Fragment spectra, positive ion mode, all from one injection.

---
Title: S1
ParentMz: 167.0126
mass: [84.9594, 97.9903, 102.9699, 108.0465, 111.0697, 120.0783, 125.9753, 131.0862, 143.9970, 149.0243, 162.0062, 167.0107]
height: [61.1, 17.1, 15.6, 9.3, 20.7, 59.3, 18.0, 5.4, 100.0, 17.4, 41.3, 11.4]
Likely inorganic or metal-containing ion. A better scan would help confirm this. Confidence 0.70. RT = 46 s

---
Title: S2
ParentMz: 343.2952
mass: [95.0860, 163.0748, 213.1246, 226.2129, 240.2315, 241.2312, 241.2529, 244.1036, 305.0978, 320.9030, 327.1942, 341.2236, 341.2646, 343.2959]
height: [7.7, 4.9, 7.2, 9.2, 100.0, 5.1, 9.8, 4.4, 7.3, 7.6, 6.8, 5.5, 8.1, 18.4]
Best ion formula, uncertain: C19H39N2O3+. The call may need more than this one scan. Confidence 0.72. RT = 48 s.
Assigned peaks: 343.2959 C19H39N2O3+ (precursor); 241.2529 C16H33O+; 240.2315 C15H30NO+; 163.0748 C10H11O2+; 95.0860 C7H11+

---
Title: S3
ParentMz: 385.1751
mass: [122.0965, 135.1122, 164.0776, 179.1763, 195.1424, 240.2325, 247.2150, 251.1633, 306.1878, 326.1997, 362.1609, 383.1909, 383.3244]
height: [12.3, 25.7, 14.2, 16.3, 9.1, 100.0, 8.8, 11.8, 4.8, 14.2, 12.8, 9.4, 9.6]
Best ion formula, uncertain: C21H25N2O5+. Some main peaks are unassigned, so the spectrum may be mixed. RT = 272 s

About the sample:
Source: Homo sapiens
Mass spectrometer: maXis
Preparation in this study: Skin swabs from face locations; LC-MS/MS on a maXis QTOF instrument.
Sample metadata: time: day 14, 0 hours after use; treatment: Colgate facial cleanser; material: facial skin swab
Project: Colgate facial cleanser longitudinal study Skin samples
